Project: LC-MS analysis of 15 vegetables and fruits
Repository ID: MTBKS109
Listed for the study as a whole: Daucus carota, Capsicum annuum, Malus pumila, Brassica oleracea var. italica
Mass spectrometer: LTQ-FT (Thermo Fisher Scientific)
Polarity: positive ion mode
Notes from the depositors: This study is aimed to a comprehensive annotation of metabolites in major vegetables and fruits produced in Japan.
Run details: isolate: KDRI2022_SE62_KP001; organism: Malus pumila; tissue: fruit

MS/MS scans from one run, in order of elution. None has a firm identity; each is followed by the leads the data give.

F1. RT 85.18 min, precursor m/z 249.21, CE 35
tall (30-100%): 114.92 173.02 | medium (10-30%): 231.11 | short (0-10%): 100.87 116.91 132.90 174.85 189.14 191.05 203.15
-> Tentative composition C13H29O4+. This spectrum alone may not be enough to confirm it.

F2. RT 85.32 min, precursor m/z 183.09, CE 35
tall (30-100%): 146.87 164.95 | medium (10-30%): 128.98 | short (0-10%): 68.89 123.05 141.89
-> Tentative composition C6H15O6+. This spectrum alone may not be enough to confirm it.

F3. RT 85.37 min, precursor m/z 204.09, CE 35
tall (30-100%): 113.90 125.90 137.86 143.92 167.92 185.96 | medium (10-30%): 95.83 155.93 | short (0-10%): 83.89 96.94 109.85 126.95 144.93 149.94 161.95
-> Tentative composition C8H14NO5+. This spectrum alone may not be enough to confirm it.

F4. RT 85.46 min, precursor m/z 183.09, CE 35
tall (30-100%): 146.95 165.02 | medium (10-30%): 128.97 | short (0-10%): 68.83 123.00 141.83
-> Tentative composition C6H15O6+. This spectrum alone may not be enough to confirm it.

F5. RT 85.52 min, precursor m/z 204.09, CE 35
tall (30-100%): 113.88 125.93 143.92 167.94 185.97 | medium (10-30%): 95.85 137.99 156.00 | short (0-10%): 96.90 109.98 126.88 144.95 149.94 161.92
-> Tentative composition C8H14NO5+. This spectrum alone may not be enough to confirm it.

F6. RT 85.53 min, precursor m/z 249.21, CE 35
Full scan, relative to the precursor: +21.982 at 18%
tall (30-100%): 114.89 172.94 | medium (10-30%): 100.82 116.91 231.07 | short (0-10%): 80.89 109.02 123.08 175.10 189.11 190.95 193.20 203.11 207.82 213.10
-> Tentative composition C13H29O4+. This spectrum alone may not be enough to confirm it.

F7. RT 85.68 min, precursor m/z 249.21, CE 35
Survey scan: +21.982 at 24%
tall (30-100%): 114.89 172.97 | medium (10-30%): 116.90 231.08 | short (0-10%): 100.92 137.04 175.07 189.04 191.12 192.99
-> Tentative composition C13H29O4+. This spectrum alone may not be enough to confirm it.

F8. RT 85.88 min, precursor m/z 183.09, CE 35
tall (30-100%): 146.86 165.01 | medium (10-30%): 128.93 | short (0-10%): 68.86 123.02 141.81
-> Tentative composition C6H15O6+. This spectrum alone may not be enough to confirm it.

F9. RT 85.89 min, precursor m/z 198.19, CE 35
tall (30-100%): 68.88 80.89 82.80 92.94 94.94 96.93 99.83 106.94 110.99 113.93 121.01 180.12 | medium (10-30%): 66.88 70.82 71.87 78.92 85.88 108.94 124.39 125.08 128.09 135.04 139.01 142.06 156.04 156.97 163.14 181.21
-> Tentative composition C12H24NO+. This spectrum alone may not be enough to confirm it.

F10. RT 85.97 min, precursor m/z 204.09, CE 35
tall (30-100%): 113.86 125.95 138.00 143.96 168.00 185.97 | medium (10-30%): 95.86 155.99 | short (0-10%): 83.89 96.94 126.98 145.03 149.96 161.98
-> Tentative composition C8H14NO5+. This spectrum alone may not be enough to confirm it.

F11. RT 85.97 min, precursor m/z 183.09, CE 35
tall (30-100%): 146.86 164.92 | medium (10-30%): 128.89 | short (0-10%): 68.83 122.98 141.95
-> Tentative composition C6H15O6+. This spectrum alone may not be enough to confirm it.

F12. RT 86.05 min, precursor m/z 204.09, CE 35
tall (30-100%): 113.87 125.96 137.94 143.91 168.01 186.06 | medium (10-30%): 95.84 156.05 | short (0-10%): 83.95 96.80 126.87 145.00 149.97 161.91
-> Tentative composition C8H14NO5+. This spectrum alone may not be enough to confirm it.

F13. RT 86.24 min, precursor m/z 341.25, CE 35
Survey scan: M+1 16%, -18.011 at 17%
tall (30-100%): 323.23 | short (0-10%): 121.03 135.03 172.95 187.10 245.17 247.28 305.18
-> Tentative composition C23H33O2+. This spectrum alone may not be enough to confirm it.

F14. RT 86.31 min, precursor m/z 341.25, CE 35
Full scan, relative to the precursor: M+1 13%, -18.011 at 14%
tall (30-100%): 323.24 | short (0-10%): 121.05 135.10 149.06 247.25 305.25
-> Tentative composition C23H33O2+. This spectrum alone may not be enough to confirm it.

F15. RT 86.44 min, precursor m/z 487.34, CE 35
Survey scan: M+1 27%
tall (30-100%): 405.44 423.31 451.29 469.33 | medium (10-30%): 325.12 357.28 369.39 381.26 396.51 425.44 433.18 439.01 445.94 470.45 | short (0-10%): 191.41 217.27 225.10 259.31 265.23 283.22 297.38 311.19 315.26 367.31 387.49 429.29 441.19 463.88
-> Tentative composition C30H47O5+. This spectrum alone may not be enough to confirm it.

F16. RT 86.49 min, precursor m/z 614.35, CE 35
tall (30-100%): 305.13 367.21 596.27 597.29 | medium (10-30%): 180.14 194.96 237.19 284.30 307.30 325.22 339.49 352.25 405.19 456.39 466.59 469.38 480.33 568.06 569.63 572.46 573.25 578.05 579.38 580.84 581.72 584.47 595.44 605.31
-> Tentative composition C27H48N7O9+. This spectrum alone may not be enough to confirm it. The spectrum may be mixed.

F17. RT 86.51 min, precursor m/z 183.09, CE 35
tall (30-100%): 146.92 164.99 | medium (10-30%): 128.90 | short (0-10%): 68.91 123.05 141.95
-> Tentative composition C6H15O6+. This spectrum alone may not be enough to confirm it.

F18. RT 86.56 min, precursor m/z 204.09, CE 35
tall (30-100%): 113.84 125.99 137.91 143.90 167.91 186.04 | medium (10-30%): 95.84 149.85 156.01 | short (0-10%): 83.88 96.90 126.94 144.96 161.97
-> Tentative composition C8H14NO5+. This spectrum alone may not be enough to confirm it.

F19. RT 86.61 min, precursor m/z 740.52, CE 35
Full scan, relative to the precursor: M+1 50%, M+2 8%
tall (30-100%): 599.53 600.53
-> Tentative composition C41H75NO8P+. This spectrum alone may not be enough to confirm it.
